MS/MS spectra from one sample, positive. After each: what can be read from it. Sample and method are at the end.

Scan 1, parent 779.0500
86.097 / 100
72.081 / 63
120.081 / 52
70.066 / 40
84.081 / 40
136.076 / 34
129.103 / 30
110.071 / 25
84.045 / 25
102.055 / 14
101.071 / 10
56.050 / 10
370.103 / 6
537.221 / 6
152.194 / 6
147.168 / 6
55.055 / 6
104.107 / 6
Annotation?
Fragments with one fitting formula: 136.076 C8H10NO+, 129.103 C6H13N2O+, 120.081 C8H10N+, 110.071 C5H8N3+, 104.107 C5H14NO+, 102.055 C4H8NO2+, 101.071 C4H9N2O+, 86.097 C5H12N+, 84.081 C5H10N+, 84.045 C4H6NO+, 72.081 C4H10N+, 70.066 C4H8N+, 56.050 C3H6N+, 55.055 C4H7+. Commonly read as 136.076 (tyrosine immonium), 120.081 (phenylalanine immonium), 110.071 (histidine immonium), though other structures fit. No formula scored well. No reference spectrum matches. RT 5.7 min.

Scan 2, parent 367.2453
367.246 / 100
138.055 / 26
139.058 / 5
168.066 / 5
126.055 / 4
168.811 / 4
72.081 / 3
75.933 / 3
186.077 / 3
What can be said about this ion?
Fragments with one fitting formula: 138.055 C7H8NO2+, 126.055 C6H8NO2+, 72.081 C4H10N+. No formula scored well. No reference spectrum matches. RT 5.1 min.

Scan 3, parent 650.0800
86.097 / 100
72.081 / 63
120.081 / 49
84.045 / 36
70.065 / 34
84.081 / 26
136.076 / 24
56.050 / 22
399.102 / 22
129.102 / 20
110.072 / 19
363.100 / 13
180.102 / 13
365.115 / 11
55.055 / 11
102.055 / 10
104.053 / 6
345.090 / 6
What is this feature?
Fragments with one fitting formula: 136.076 C8H10NO+, 129.102 C6H13N2O+, 120.081 C8H10N+, 110.072 C5H8N3+, 102.055 C4H8NO2+, 86.097 C5H12N+, 84.081 C5H10N+, 84.045 C4H6NO+, 72.081 C4H10N+, 70.065 C4H8N+, 56.050 C3H6N+, 55.055 C4H7+. Commonly read as 136.076 (tyrosine immonium), 120.081 (phenylalanine immonium), 110.072 (histidine immonium), though other structures fit. No formula scored well. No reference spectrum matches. RT 5.1 min.

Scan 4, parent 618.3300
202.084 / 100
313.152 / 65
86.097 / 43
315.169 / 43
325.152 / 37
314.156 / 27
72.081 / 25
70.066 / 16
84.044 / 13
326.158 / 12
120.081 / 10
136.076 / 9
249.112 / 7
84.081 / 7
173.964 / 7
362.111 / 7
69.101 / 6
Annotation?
Fragments with one fitting formula: 136.076 C8H10NO+, 120.081 C8H10N+, 86.097 C5H12N+, 84.081 C5H10N+, 84.044 C4H6NO+, 72.081 C4H10N+, 70.066 C4H8N+. Commonly read as 86.097 (leucine or isoleucine immonium), 70.066 (proline immonium), though other structures fit. Formula candidates: C30H52NO10S+, score 0.41. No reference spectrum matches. RT 5.2 min.

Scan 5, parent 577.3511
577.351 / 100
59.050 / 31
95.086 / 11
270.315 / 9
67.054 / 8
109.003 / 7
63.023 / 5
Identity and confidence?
Fragments with one fitting formula: 95.086 C7H11+, 67.054 C5H7+, 63.023 C5H3+, 59.050 C3H7O+. Formula candidates: C36H49O6+, score 0.15. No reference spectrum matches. RT 8.6 min.

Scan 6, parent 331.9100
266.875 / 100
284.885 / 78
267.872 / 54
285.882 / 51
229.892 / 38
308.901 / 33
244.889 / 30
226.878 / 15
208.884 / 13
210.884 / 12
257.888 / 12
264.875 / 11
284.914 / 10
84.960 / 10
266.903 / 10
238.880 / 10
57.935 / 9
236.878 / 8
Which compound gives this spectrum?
Likely inorganic or metal-containing ion. RT 12.0 min.

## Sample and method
Organism: Mus musculus
Instrument: Q Exactive
Study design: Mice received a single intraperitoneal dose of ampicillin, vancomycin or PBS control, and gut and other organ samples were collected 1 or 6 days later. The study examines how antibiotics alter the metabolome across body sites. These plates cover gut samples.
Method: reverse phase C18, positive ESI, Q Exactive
Material: colon
Extract: methanol-water (1:1)
Project: ABX 3D Mouse Plates 1-16
Repository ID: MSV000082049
